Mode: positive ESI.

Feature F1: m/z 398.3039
81.070|14 "C6H9+"
95.086|11 "C7H11+"
107.086|10 "C8H11+"
121.101|10 "C9H13+"
135.117|14 "C10H15+"
149.133|11 "C11H17+"
161.133|10 "C12H17+"
175.148|15 "C13H19+"
189.164|14 "C14H21+"
195.138|17 "C12H19O2+"
201.164|9 "C15H21+ (C11H19NO2 lost)"
215.180|17 "C16H23+ (C10H17NO2 lost)"
229.195|14 "C17H25+ (C9H15NO2 lost)"
243.211|13 "C18H27+ (C8H13NO2 lost)"
321.258|17 "C24H33+ (C2H7NO2 lost)"
339.269|35 "C24H35O+ (C2H5NO lost)"
357.279|100 "C24H37O2+ (C2H3N lost)"
358.282|15
Call: Best ion formula, uncertain: C26H40NO2+. (p = 0.65). tR 5.7 min.
Possible structures for C26H43NO4 [M+H-2H2O]+ (probability): CC(=O)NC1CC2CC(O)CCC2(C)C2CCC3(C)C(C(C)CCC(=O)O)CCC3C12 (0.10) | CC(=O)NC1CCC2(C)C(C1)CC(O)C1C2CCC2(C)C(C(C)CCC(=O)O)CCC12 (in silico) (0.07) | none of these (0.83)

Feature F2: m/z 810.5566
57.070|14 "C4H9+"
71.086|29 "C5H11+"
85.101|18 "C6H13+"
87.044|31 "C4H7O2+"
89.060|100 "C4H9O2+"
121.065|9 "C8H9O+"
131.070|9 "C6H11O3+"
133.086|64 "C6H13O3+"
135.080|4
147.080|7 "C10H11O+"
149.096|5 "C10H13O+"
163.112|4
165.091|6 "C10H13O2+"
175.097|6 "C8H15O4+"
177.112|15 "C8H17O4+"
247.206|17 "C17H27O+"
291.231|21 "C19H31O2+"
447.346|4
Call: Tentatively CCCCCCCCCc1ccc(OCCOCCOCCOCCOCCOCCOCCOCCOCCOCCOCCOCCOCCO)cc1 or a related isomer (C41H76O14, [M+NH4]+). (p = 0.52). tR 6.7 min.
Possible structures for C41H76O14 [M+NH4]+ (probability): CCCCCCCCCc1ccc(OCCOCCOCCOCCOCCOCCOCCOCCOCCOCCOCCOCCOCCO)cc1 (0.23) | CCCCCCC(C)(C)c1ccc(OCCOCCOCCOCCOCCOCCOCCOCCOCCOCCOCCOCCOCCO)cc1 (0.05) | CCC(C)CCC(CC)c1ccc(OCCOCCOCCOCCOCCOCCOCCOCCOCCOCCOCCOCCOCCO)cc1 (0.05) | CCCCCC(C)(CC)c1ccc(OCCOCCOCCOCCOCCOCCOCCOCCOCCOCCOCCOCCOCCO)cc1 (0.03) | none of these (0.64)

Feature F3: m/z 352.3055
55.974|6
57.070|15 "C4H9+"
71.086|17 "C5H11+"
80.948|13
81.070|9 "C6H9+"
83.085|6 "C6H11+"
85.101|14 "C6H13+"
89.060|100
90.976|10
93.922|8
123.044|8
133.086|32
182.185|8
195.122|38 "C8H19O5+ (C10H23N lost)"
335.279|33 "C18H39O5+ (NH3 lost)"
Call: Tentatively 2-[2-[2-(2-decoxyethoxy)ethoxy]ethoxy]ethanol, CCCCCCCCCCOCCOCCOCCOCCO or a related isomer (C18H38O5, [M+NH4]+). (p = 0.61). tR 6.3 min.
Possible structures for C18H38O5 [M+NH4]+ (probability): 2-[2-[2-(2-decoxyethoxy)ethoxy]ethoxy]ethanol, CCCCCCCCCCOCCOCCOCCOCCO (0.61) | 2-[2-[2-[2-(8-methylnonoxy)ethoxy]ethoxy]ethoxy]ethanol, CC(C)CCCCCCCOCCOCCOCCOCCO (0.07) | none of these (0.32)

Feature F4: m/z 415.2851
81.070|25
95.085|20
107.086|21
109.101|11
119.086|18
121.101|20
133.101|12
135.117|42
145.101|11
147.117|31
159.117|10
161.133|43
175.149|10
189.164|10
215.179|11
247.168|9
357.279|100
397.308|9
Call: Formula candidates: C26H39O4+ (96% of fragment height). Under C26H39O4+: fragment formulas: 357.279 C24H37O2+, 247.168 C16H23O2+, 215.179 C16H23+, 189.164 C14H21+, 175.149 C13H19+, 161.133 C12H17+, 159.117 C12H15+, 147.117 C11H15+, 145.101 C11H13+, 135.117 C10H15+, 133.101 C10H13+, 121.101 C9H13+, 119.086 C9H11+, 109.101 C8H13+, 107.086 C8H11+, 95.085 C7H11+, 81.070 C6H9+. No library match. tR 5.2 min.

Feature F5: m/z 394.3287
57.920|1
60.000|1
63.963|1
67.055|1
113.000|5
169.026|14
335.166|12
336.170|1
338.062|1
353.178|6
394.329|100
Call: Composition C22H45NNaO3+; not identified further. Another ion of the same compound would help confirm this. tR 6.6 min.

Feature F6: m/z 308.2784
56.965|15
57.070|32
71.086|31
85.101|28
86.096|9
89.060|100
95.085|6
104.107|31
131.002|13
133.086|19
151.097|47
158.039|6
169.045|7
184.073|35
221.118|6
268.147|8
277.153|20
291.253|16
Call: Precursor loses NH3 to 291.253. Low-mass fragments fit 151.097 C6H15O4+, 104.107 C5H14NO+, 95.085 C7H11+, 89.060 C4H9O2+, 86.096 C5H12N+, 85.101 C6H13+, 71.086 C5H11+, 57.070 C4H9+. No formula scored well. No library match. tR 6.2 min.

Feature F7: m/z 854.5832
57.070|17 "C4H9+"
71.086|31 "C5H11+"
85.101|20 "C6H13+"
87.044|35 "C4H7O2+"
89.060|100 "C4H9O2+"
117.091|2
121.065|13 "C8H9O+"
131.070|12 "C6H11O3+"
133.086|60 "C6H13O3+"
147.081|10 "C10H11O+"
149.096|5 "C10H13O+"
163.112|2
165.091|5 "C10H13O2+"
175.096|8 "C8H15O4+"
177.113|15 "C8H17O4+"
247.205|22 "C17H27O+"
291.231|18 "C19H31O2+"
447.347|5 "C28H47O4+"
Call: Tentatively CCCCCCCCCc1ccc(OCCOCCOCCOCCOCCOCCOCCOCCOCCOCCOCCOCCOCCOCCO)cc1 or a related isomer (C43H80O15, [M+NH4]+). Class: Phenol ethers. (p = 0.52). tR 6.7 min.
Possible structures for C43H80O15 [M+NH4]+ (probability): CCCCCCCCCc1ccc(OCCOCCOCCOCCOCCOCCOCCOCCOCCOCCOCCOCCOCCOCCO)cc1 (0.33) | CCC(C)CCC(CC)c1ccc(OCCOCCOCCOCCOCCOCCOCCOCCOCCOCCOCCOCCOCCOCCO)cc1 (0.06) | CCCCCCC(C)(C)c1ccc(OCCOCCOCCOCCOCCOCCOCCOCCOCCOCCOCCOCCOCCOCCO)cc1 (0.04) | none of these (0.57)

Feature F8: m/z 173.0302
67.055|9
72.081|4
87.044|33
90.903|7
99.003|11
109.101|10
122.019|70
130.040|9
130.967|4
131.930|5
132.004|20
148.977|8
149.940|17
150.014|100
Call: No formula scored well. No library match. tR 5.6 min.

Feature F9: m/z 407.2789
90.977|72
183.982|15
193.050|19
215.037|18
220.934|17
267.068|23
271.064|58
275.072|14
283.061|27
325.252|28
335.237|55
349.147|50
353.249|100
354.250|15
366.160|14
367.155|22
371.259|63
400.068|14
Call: Ion C24H39O5+, likely [M+H]+ of C24H38O5; structure open. tR 5.6 min.

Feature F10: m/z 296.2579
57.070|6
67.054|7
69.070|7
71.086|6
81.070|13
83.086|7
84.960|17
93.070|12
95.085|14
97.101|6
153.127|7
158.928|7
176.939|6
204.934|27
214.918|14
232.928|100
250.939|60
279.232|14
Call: Best ion formula, uncertain: C18H34NO2+. Another ion of the same compound would help confirm this. Some main peaks are unassigned, so the spectrum may be mixed. tR 6.3 min.

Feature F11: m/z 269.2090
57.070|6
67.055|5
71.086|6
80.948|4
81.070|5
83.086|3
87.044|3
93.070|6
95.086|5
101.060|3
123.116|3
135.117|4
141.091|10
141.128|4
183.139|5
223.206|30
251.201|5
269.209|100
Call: Low-mass fragments fit 123.116 C9H15+, 71.086 C5H11+, 67.055 C5H7+, 57.070 C4H9+. No formula scored well. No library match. tR 6.2 min.

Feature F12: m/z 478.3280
60.081|3
67.054|4
67.939|3
86.096|39 "C5H12N+"
95.086|6 "C7H11+"
104.107|100 "C5H14NO+"
125.000|27 "C2H6O4P+"
149.096|4
165.092|4 "C10H13O2+"
173.815|4
179.071|4
181.026|15 "C5H10O5P+"
184.074|23 "C5H15NO4P+"
227.067|3
240.101|14 "C8H19NO5P+"
258.751|3
361.715|3
478.327|45 "C24H49NO6P+ (precursor)"
Call: Ion C24H49NO6P+, likely [M+H]+ of C24H48NO6P; structure open. Class: Glycerophospholipids. (p = 0.92). tR 6.0 min.

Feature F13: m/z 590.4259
57.070|16 "C4H9+"
71.086|39 "C5H11+"
85.101|21 "C6H13+"
87.044|13 "C4H7O2+"
89.060|100
121.065|20 "C8H9O+"
131.070|4 "C6H11O3+"
133.086|62
147.080|10 "C10H11O+"
163.112|4 "C11H15O+"
165.091|14 "C10H13O2+"
177.113|16
209.117|4
247.206|20 "C17H27O+"
291.231|27 "C19H31O2+"
335.258|4
447.258|4 "C22H39O9+ (C9H21N lost)"
573.399|5 "C31H57O9+ (NH3 lost)"
Call: Tentatively CCCCCCCCCc1ccc(OCCOCCOCCOCCOCCOCCOCCOCCO)cc1 or a related isomer (C31H56O9, [M+NH4]+). Class: Phenol ethers. (p = 0.52). tR 6.8 min.
Possible structures for C31H56O9 [M+NH4]+ (probability): CCCCCCCCCc1ccc(OCCOCCOCCOCCOCCOCCOCCOCCO)cc1 (0.30) | CCCCCCC(C)(C)c1ccc(OCCOCCOCCOCCOCCOCCOCCOCCO)cc1 (0.20) | none of these (0.50)

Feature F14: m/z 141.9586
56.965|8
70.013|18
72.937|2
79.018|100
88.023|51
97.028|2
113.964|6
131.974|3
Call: Reads as inorganic or metal-containing ion. A better scan would help confirm this. (p = 0.78). tR 5.6 min.

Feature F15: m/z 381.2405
57.034|10 "C3H5O+"
57.070|7 "C4H9+"
67.988|5
69.070|8 "C5H9+"
80.948|10
83.086|8 "C6H11+"
83.096|6
95.085|8 "C7H11+"
97.101|8 "C7H13+"
106.065|67
113.000|64 "CH6O4P+"
169.026|100 "C4H10O5P+"
240.177|7
Call: Best ion formula, uncertain: C18H38O6P+. Another ion of the same compound would help confirm this. (p = 0.53). tR 6.6 min.

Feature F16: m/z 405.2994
81.070|5 "C6H9+"
95.085|7 "C7H11+"
109.101|8 "C8H13+"
113.000|34
121.101|9 "C9H13+"
145.102|46 "C11H13+"
147.117|9 "C11H15+"
149.132|22 "C11H17+"
169.026|85
199.148|8 "C15H19+"
206.827|6
215.180|10 "C16H23+ (C9H18O4 lost)"
309.257|100 "C23H33+ (C2H8O4 lost)"
337.253|29 "C24H33O+ (CH8O3 lost)"
355.264|47 "C24H35O2+ (CH6O2 lost)"
356.826|6
369.280|22 "C25H37O2+ (2 H2O lost)"
373.273|23 "C24H37O3+ (CH4O lost)"
Call: Likely methyl (3alpha)-3-hydroxy-12-oxocholan-24-oate, COC(=O)CCC(C)C1CCC2C3CCC4CC(O)CCC4(C)C3CC(=O)C12C or a close isomer (C25H40O4, [M+H]+). Class: Steroids and steroid derivatives. (p = 0.82). tR 6.4 min.
Possible structures for C25H40O4 [M+H]+ (probability): methyl (3alpha)-3-hydroxy-12-oxocholan-24-oate, COC(=O)CCC(C)C1CCC2C3CCC4CC(O)CCC4(C)C3CC(=O)C12C (0.31) | COC(=O)CCC(C)C1CCC2C3CCC4CCCCC4(C)C3C(O)C(=O)C12C (0.12) | COC1CCC2(C)C(CCC3C2CC(=O)C2(C)C(C(C)CCC(=O)O)CCC32)C1 (0.08) | none of these (0.49)

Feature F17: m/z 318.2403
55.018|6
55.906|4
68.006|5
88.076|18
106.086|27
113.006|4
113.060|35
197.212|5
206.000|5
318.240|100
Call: Low-mass fragments fit 113.060 C6H9O2+, 106.086 C4H12NO2+, 88.076 C4H10NO+, 55.018 C3H3O+. No formula scored well. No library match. tR 6.3 min.

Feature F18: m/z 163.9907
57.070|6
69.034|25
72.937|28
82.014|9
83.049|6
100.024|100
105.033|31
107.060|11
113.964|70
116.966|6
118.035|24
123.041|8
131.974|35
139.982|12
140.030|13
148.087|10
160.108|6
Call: Reads as iron adduct ion (FeC5H6N3+). (p = 0.88). tR 6.4 min.

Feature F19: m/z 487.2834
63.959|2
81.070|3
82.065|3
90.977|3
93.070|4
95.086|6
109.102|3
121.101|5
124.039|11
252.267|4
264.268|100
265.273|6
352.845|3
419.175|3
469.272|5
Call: Formula candidates: C24H43N2O6S+ (71% of fragment height). If right, neutral C24H42N2O6S, [M+H]+. Under C24H43N2O6S+: assigned ions: 469.272 C24H41N2O5S+, 264.268 C18H34N+, 124.039 C6H6NO2+, 121.101 C9H13+, 95.086 C7H11+. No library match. tR 5.9 min.

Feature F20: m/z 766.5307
57.070|12 "C4H9+"
71.086|29 "C5H11+"
73.065|3
85.101|19 "C6H13+"
87.044|27 "C4H7O2+"
89.060|100 "C4H9O2+"
121.065|14 "C8H9O+"
131.070|9 "C6H11O3+"
133.086|61 "C6H13O3+"
147.081|9 "C10H11O+"
149.096|4 "C10H13O+"
163.112|4
165.091|6 "C10H13O2+"
175.097|4 "C8H15O4+"
177.112|15 "C8H17O4+"
247.205|20 "C17H27O+"
291.231|23 "C19H31O2+"
447.349|5
Call: Tentatively CCCCCCCCCc1ccc(OCCOCCOCCOCCOCCOCCOCCOCCOCCOCCOCCOCCO)cc1 or a related isomer (C39H72O13, [M+NH4]+). (p = 0.52). tR 6.7 min.
Possible structures for C39H72O13 [M+NH4]+ (probability): CCCCCCCCCc1ccc(OCCOCCOCCOCCOCCOCCOCCOCCOCCOCCOCCOCCO)cc1 (0.33) | CCCCCCC(C)(C)c1ccc(OCCOCCOCCOCCOCCOCCOCCOCCOCCOCCOCCOCCO)cc1 (0.04) | none of these (0.63)

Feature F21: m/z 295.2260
67.055|56 "C5H7+"
69.070|26 "C5H9+"
71.086|29 "C5H11+"
79.054|32 "C6H7+"
81.070|62 "C6H9+"
83.086|31 "C6H11+"
93.070|49 "C7H9+"
95.086|50 "C7H11+"
97.101|35 "C7H13+ (C11H18O3 lost)"
106.065|100
107.085|39 "C8H11+ (C10H20O3 lost)"
109.101|28 "C8H13+ (C10H18O3 lost)"
121.101|26 "C9H13+ (C9H18O3 lost)"
125.096|30 "C8H13O+ (C10H18O2 lost)"
133.101|33 "C10H13+ (C8H18O3 lost)"
260.165|26
277.216|77 "C18H29O2+ (H2O lost)"
295.225|38 "C18H31O3+ (precursor)"
Call: Composition C18H31O3+; not identified further. (p = 1.00). tR 5.7 min.

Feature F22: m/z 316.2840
57.070|2
70.065|8 "C4H8N+"
71.086|2
88.076|48 "C4H10NO+"
95.086|3
106.086|100 "C4H12NO2+"
149.060|4
150.063|3
255.232|18 "C16H31O2+ (C2H7NO lost)"
270.905|2
298.275|3
316.284|12 "C18H38NO3+ (precursor)"
Call: Likely N,N-bis(2-hydroxyethyl)tetradecanamide, CCCCCCCCCCCCCC(=O)N(CCO)CCO or a close isomer (C18H37NO3, [M+H]+). Class: Fatty Acyls. (p = 0.73). tR 6.3 min.
Possible structures for C18H37NO3 [M+H]+ (probability): N,N-bis(2-hydroxyethyl)tetradecanamide, CCCCCCCCCCCCCC(=O)N(CCO)CCO (0.73) | none of these (0.27)

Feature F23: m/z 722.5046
57.070|15 "C4H9+"
71.086|37 "C5H11+"
85.101|21 "C6H13+"
87.044|23 "C4H7O2+"
89.060|100 "C4H9O2+"
121.065|15 "C8H9O+"
131.070|7 "C6H11O3+"
133.086|60 "C6H13O3+"
147.080|10 "C10H11O+"
149.096|4
163.112|3
165.091|8 "C10H13O2+"
175.096|4
177.112|13 "C8H17O4+"
247.205|19 "C17H27O+"
273.221|3
291.231|22 "C19H31O2+"
447.347|4
Call: Tentatively CCCCCCCCCc1ccc(OCCOCCOCCOCCOCCOCCOCCOCCOCCOCCOCCO)cc1 or a related isomer (C37H68O12, [M+NH4]+). Class: Phenol ethers. (p = 0.53). tR 6.7 min.
Possible structures for C37H68O12 [M+NH4]+ (probability): CCCCCCCCCc1ccc(OCCOCCOCCOCCOCCOCCOCCOCCOCCOCCOCCO)cc1 (0.37) | CCCCCCC(C)(C)c1ccc(OCCOCCOCCOCCOCCOCCOCCOCCOCCOCCOCCO)cc1 (0.11) | CCC(C)CCC(CC)c1ccc(OCCOCCOCCOCCOCCOCCOCCOCCOCCOCCOCCO)cc1 (0.06) | none of these (0.46)

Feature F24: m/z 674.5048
57.034|8 "C3H5O+"
59.050|100 "C3H7O+"
99.081|2
115.075|4 "C6H11O2+"
117.091|34 "C6H13O2+"
175.133|12 "C9H19O3+"
233.175|3
Call: [M+NH4]+ of C33H68O12, probably PPG (11), CC(O)COC(C)COC(C)COC(C)COC(C)COC(C)COC(C)COC(C)COC(C)COC(C)COC(C)CO. Class: Organooxygen compounds. (p = 0.85). tR 5.5 min.
Possible structures for C33H68O12 [M+NH4]+ (probability): PPG (11), CC(O)COC(C)COC(C)COC(C)COC(C)COC(C)COC(C)COC(C)COC(C)COC(C)COC(C)CO (0.85) | none of these (0.15)

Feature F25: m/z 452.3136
60.081|7 "C3H10N+"
62.016|3
86.097|45 "C5H12N+"
104.107|100 "C5H14NO+"
107.085|4 "C8H11+"
109.101|4
112.144|4
125.000|23 "C2H6O4P+"
181.026|9 "C5H10O5P+"
184.074|34 "C5H15NO4P+"
220.170|4 "C14H22NO+"
237.848|4
240.101|15
390.094|5
452.312|56 "C22H47NO6P+ (precursor)"
Call: Ion C22H47NO6P+, likely [M+H]+ of C22H46NO6P; structure open. Class: Glycerophospholipids. (p = 0.96). tR 5.8 min.

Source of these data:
Species: Mus musculus
Instrument: Q Exactive
Preparation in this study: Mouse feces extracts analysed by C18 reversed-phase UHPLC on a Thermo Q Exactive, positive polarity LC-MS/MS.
Sample metadata: genotype: Fpr1 knockout; material: feces; medium: high-fat diet
Project: SEED - Fpr1
